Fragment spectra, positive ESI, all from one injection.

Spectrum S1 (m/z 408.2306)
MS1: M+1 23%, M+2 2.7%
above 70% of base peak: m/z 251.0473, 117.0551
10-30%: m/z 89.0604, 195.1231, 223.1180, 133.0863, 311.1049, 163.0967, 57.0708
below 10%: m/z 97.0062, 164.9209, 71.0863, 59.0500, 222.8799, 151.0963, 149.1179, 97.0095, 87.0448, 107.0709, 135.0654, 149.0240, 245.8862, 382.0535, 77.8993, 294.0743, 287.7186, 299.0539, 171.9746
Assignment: By mass alone: 163.0967 C7H15O4+, 133.0863 C6H13O3+, 117.0551 C5H9O3+, 89.0604 C4H9O2+. Commonly read as 133.0863 (polyethylene glycol unit), 89.0604 (polyethylene glycol unit), though other structures fit. Retention time: 2.9 min. Collision energy 27.5.

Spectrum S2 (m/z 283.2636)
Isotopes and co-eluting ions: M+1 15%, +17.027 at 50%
above 70% of base peak: m/z 283.2635 [precursor], 164.9208
30-70%: m/z 95.0862 [C7H11+], 81.0706 [C6H9+], 109.1018 [C8H13+], 83.0862 [C6H11+]
10-30%: m/z 89.0603, 97.1018 [C7H13+], 97.0082, 69.0707 [C5H9+], 57.0708 [C4H9+], 123.1173 [C9H15+], 135.1172 [C10H15+], 121.1018 [C9H13+], 71.0499 [C4H7O+], 107.0859 [C8H11+], 247.2425 [C18H31+], 149.1327 [C11H17+], 71.0862 [C5H11+], 67.0552 [C5H7+]
below 10%: m/z 85.1020 [C6H13+], 133.0863, 111.1175 [C8H15+], 137.1331 [C10H17+], 85.0656 [C5H9O+], 222.8800, 163.1483, 147.9987
Assignment: Ion C18H35O2+, likely [M+H]+ of C18H34O2; structure open. Retention time: 2.9 min. Collision energy 27.5.

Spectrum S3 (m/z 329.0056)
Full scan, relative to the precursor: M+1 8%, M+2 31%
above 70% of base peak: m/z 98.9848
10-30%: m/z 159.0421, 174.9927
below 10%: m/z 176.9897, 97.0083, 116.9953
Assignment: Ion formula probably C9H19Cl3O4P+. The selected precursor is its M+2 isotope peak. Retention time: 2.9 min. Collision energy 27.5.

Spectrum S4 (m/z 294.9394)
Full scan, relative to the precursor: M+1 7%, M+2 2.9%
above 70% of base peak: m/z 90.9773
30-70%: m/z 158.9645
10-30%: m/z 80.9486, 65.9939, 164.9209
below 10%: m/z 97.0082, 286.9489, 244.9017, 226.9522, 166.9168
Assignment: Likely inorganic or metal-containing ion. Retention time: 3.0 min. Collision energy 27.5.

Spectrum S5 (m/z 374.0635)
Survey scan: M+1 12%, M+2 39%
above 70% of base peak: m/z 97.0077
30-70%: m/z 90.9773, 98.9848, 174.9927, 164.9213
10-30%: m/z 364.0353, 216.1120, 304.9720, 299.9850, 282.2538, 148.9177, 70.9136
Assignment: Likely inorganic or metal-containing ion. This scan alone may not settle the call. Retention time: 3.0 min. Collision energy 27.5.

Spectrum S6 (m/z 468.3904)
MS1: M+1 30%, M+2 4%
above 70% of base peak: m/z 89.0605
30-70%: m/z 133.0863
10-30%: m/z 149.1176 [C7H17O3+], 85.1019 [C6H13+], 177.1125, 71.0863 [C5H11+], 57.0708 [C4H9+], 283.1758 [C12H27O7+], 80.9486
below 10%: m/z 128.9539, 97.0073, 216.9235, 104.1075, 90.9773, 107.0709 [C4H11O3+], 99.1176 [C7H15+], 239.1494 [C10H23O6+], 164.9212, 184.0742, 195.1232, 73.0656, 87.0812, 169.1964, 369.0960, 111.1173, 140.9824, 89.8697, 186.1927
Assignment: Tentatively Hexaethylene glycol monododecyl ether, CCCCCCCCCCCCOCCOCCOCCOCCOCCOCCO or a related isomer (C24H50O7, [M+NH4]+). Likely class: Organooxygen compounds. Retention time: 3.0 min. Collision energy 27.5.
Ranked candidates for C24H50O7 [M+NH4]+: Hexaethylene glycol monododecyl ether, CCCCCCCCCCCCOCCOCCOCCOCCOCCOCCO (41%) | CCCCCCCCCCC(C)OCCOCCOCCOCCOCCOCCO (in silico) (3%) | other (56%)

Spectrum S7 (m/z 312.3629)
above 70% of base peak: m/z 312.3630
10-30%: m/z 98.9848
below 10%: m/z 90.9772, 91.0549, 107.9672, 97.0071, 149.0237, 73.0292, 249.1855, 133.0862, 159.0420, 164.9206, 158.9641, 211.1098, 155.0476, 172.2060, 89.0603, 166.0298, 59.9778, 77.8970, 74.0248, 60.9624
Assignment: By mass alone: 172.2060 C11H26N+, 91.0549 C7H7+, 89.0603 C4H9O2+. Commonly read as 91.0549 (benzyl or tropylium), though other structures fit. The spectrum may be mixed. Retention time: 3.0 min. Collision energy 27.5.

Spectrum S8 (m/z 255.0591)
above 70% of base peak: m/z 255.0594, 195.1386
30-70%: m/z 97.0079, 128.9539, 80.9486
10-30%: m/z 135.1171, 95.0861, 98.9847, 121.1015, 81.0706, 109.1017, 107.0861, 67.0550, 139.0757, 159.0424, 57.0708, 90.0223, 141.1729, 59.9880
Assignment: Unknown. The spectrum may be mixed. Retention time: 2.9 min. Collision energy 27.5.

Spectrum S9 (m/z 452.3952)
above 70% of base peak: m/z 89.0604, 163.1332 [C8H19O3+]
30-70%: m/z 155.0705 [C8H11O3+], 145.1227 [C8H17O2+], 133.0863, 317.1965, 117.0552 [C5H9O3+], 217.1079
10-30%: m/z 239.1496 [C10H23O6+], 149.0239, 107.0709 [C4H11O3+], 255.1599, 149.1176 [C7H17O3+], 173.0814 [C8H13O4+], 157.0864 [C8H13O3+], 261.1344, 97.0073, 57.0707 [C4H9+], 177.1124
below 10%: m/z 71.0863 [C5H11+], 151.0968 [C6H15O4+], 90.9773, 180.8949, 273.1703, 111.0447 [C6H7O2+], 267.1436, 248.8823, 80.9487
Assignment: Ion C24H54NO6+, likely [M+NH4]+ of C24H50O6; structure open. The spectrum may be mixed. Retention time: 2.9 min. Collision energy 27.5.
Ranked candidates for C24H50O6 [M+NH4]+: CCCCCCCCCCCCCCOCCOCCOCCOCCOCCO (19%) | CCCCCCCCCCOCCOCCOCCOCCOCCOCCCC (9%) | other (72%)

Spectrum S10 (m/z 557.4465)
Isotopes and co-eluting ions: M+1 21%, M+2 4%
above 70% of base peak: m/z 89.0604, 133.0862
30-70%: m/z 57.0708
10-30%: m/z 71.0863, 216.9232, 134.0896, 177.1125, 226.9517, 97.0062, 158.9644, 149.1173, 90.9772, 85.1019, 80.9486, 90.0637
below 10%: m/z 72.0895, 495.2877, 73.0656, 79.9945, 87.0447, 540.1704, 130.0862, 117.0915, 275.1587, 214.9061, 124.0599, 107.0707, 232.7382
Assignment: Tentatively Octaethylene glycol monododecyl ether, CCCCCCCCCCCCOCCOCCOCCOCCOCCOCCOCCOCCO or a related isomer (C28H58O9, [M+NH4]+). Likely class: Organooxygen compounds. The selected precursor is its M+1 isotope peak. Retention time: 3.0 min. Collision energy 27.5.

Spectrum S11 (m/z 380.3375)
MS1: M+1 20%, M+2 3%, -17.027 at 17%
above 70% of base peak: m/z 195.1232 [C8H19O5+], 89.0604, 133.0863
30-70%: m/z 66.0599
10-30%: m/z 251.0476, 90.9773, 97.0075, 107.9674, 71.0863 [C5H11+], 107.0708 [C4H11O3+], 158.9645, 151.0970 [C6H15O4+], 177.1128
below 10%: m/z 164.9209, 149.1176 [C7H17O3+], 102.1283, 85.1020 [C6H13+], 276.7166, 240.2087, 265.1264, 80.9487, 234.0547, 57.0707 [C4H9+], 128.9534, 103.9609, 327.1790, 81.0733, 66.9179
Assignment: Tentatively 3,6,9,12-Tetraoxatetracosan-1-ol, CCCCCCCCCCCCOCCOCCOCCOCCO or a related isomer (C20H42O5, [M+NH4]+). Retention time: 3.0 min. Collision energy 27.5.
Ranked candidates for C20H42O5 [M+NH4]+: 3,6,9,12-Tetraoxatetracosan-1-ol, CCCCCCCCCCCCOCCOCCOCCOCCO (58%) | 2-[2-[2-(2-dodecan-2-yloxyethoxy)ethoxy]ethoxy]ethanol, CCCCCCCCCCC(C)OCCOCCOCCOCCO (15%) | other (27%)

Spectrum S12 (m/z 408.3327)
above 70% of base peak: m/z 251.0473
30-70%: m/z 117.0551 [C5H9O3+]
10-30%: m/z 89.0604, 195.1230 [C8H19O5+], 133.0863, 311.1049, 223.1180 [C9H19O6+], 164.9209, 97.0065
below 10%: m/z 107.0708 [C4H11O3+], 90.9773, 163.0968 [C7H15O4+], 224.8769, 222.8796, 57.0708 [C4H9+], 151.0970 [C6H15O4+], 59.0500 [C3H7O+], 71.0864 [C5H11+], 85.1019, 149.1174, 218.8841, 87.0449, 69.0706, 346.7641, 305.0096, 350.3842
Assignment: Ion C21H46NO6+, likely [M+NH4]+ of C21H42O6; structure open. The spectrum may be mixed. Retention time: 3.0 min. Collision energy 27.5.
Ranked candidates for C21H42O6 [M+NH4]+: methyl 2-[2-[2-(2-dodecoxyethoxy)ethoxy]ethoxy]acetate, CCCCCCCCCCCCOCCOCCOCCOCC(=O)OC (43%) | other (57%)

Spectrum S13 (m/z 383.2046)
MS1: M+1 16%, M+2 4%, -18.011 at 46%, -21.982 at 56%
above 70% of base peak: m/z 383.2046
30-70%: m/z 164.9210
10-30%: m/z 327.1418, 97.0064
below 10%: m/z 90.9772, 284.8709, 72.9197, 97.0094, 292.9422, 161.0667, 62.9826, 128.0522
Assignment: Ion formula probably C18H32NaO7+. This scan alone may not settle the call. Retention time: 3.0 min. Collision energy 27.5.

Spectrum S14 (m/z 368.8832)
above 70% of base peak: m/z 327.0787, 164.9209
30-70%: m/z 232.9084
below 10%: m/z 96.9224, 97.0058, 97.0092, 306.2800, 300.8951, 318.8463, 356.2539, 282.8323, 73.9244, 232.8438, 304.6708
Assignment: Likely inorganic or metal-containing ion. The spectrum may be mixed. Retention time: 2.9 min. Collision energy 27.5.

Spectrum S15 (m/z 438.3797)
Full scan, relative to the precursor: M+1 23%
above 70% of base peak: m/z 133.0863, 89.0604
30-70%: m/z 239.1494 [C10H23O6+]
10-30%: m/z 164.9210, 57.0707 [C4H9+], 177.1126, 97.0056
below 10%: m/z 90.9772, 71.0863 [C5H11+], 149.1176 [C7H17O3+], 85.1018 [C6H13+], 80.9485, 97.0089, 107.0710 [C4H11O3+], 151.0970 [C6H15O4+], 166.9169, 232.9087, 78.9064, 234.9038, 69.0706 [C5H9+], 98.9197, 433.1663, 158.9646, 70.0716, 189.2341, 421.3495, 315.1754, 103.0397
Assignment: Ion C23H52NO6+, likely [M+NH4]+ of C23H48O6; structure open. Likely class: Organooxygen compounds. Retention time: 3.0 min. Collision energy 27.5.
Ranked candidates for C23H48O6 [M+NH4]+: 2-[2-[2-[2-(2-tridecoxyethoxy)ethoxy]ethoxy]ethoxy]ethanol, CCCCCCCCCCCCCOCCOCCOCCOCCOCCO (15%) | CCCCCCCCCCCC(C)OCCOCCOCCOCCOCCO (in silico) (8%) | other (77%)

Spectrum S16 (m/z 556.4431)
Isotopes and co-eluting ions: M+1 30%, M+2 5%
above 70% of base peak: m/z 89.0604 [C4H9O2+], 133.0863 [C6H13O3+]
10-30%: m/z 71.0864 [C5H11+], 57.0708 [C4H9+], 85.1019 [C6H13+], 177.1124 [C8H17O4+], 216.9232, 149.1175 [C7H17O3+], 226.9517
below 10%: m/z 97.0066, 158.9646, 80.9486, 90.9773, 73.0656 [C4H9O+], 107.0708 [C4H11O3+], 99.1174 [C7H15+], 87.0448 [C4H7O2+], 131.0709 [C6H11O3+], 117.0915 [C6H13O2+], 69.0707 [C5H9+], 294.8796, 97.1018, 257.2484, 87.0812, 221.1386, 455.7440, 87.8846, 130.0866
Assignment: [M+NH4]+ of C28H58O9; probably Octaethylene glycol monododecyl ether, CCCCCCCCCCCCOCCOCCOCCOCCOCCOCCOCCOCCO or a near isomer. Likely class: Organooxygen compounds. Retention time: 2.9 min. Collision energy 27.5.
Ranked candidates for C28H58O9 [M+NH4]+: Octaethylene glycol monododecyl ether, CCCCCCCCCCCCOCCOCCOCCOCCOCCOCCOCCOCCO (72%) | other (28%)

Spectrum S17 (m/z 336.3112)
above 70% of base peak: m/z 151.0970 [C6H15O4+], 89.0605
30-70%: m/z 80.9486, 95.0862 [C7H11+], 319.3004, 97.0067, 81.0706 [C6H9+], 57.0708 [C4H9+], 83.0863 [C6H11+], 109.1017 [C8H13+], 97.1018 [C7H13+], 69.0707 [C5H9+], 71.0863 [C5H11+], 111.1174 [C8H15+]
10-30%: m/z 123.1172 [C9H15+], 73.0292 [C3H5O2+], 133.0861, 121.1015 [C9H13+], 301.2890, 149.1326 [C11H17+], 107.0861 [C8H11+], 85.1019 [C6H13+], 179.2281, 309.2509, 274.9268, 93.0704 [C7H9+], 107.0707 [C4H11O3+], 150.0817
Assignment: Ion C18H42NO4+, likely [M+NH4]+ of C18H38O4; structure open. The spectrum may be mixed. Retention time: 3.0 min. Collision energy 27.5.
Ranked candidates for C18H38O4 [M+NH4]+: Triethylene Glycol Monododecyl Ether, CCCCCCCCCCCCOCCOCCOCCO (11%) | other (89%)

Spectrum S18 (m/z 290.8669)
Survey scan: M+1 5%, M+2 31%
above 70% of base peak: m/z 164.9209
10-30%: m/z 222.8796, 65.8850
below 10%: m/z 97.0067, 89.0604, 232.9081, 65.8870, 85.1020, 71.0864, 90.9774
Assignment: Likely inorganic or metal-containing ion. Retention time: 2.8 min. Collision energy 27.5.

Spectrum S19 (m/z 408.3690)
above 70% of base peak: m/z 251.0473
30-70%: m/z 117.0552 [C5H9O3+], 89.0605
10-30%: m/z 195.1235 [C8H19O5+], 133.0863, 311.1047, 223.1178, 164.9210, 163.0969 [C7H15O4+]
below 10%: m/z 90.9774, 97.0077, 57.0707 [C4H9+], 107.0709 [C4H11O3+], 177.1123, 151.0968 [C6H15O4+], 85.1020 [C6H13+], 80.9486, 149.0237, 222.8799, 191.0909, 224.8766, 73.0291, 149.1176, 326.7309, 71.0864, 114.9672, 238.9489, 297.1621
Assignment: Ion formula probably C22H50NO5+. The call may need more than this one scan. The spectrum may be mixed. Retention time: 3.0 min. Collision energy 27.5.
Ranked candidates for C22H46O5 [M+NH4]+: 2-[2-[2-(2-tetradecoxyethoxy)ethoxy]ethoxy]ethanol, CCCCCCCCCCCCCCOCCOCCOCCOCCO (19%) | other (81%)

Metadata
Species: Homo sapiens
Instrument: Thermo Q Exactive Orbitrap
Run details: method: ACN phase; reversed phase C18; positive mode; strain: TERT-hWA; material: Adipocyte spheroids; time: day 19; treatment: adipogenic differentiation cocktail; extract: ACN phase
Project: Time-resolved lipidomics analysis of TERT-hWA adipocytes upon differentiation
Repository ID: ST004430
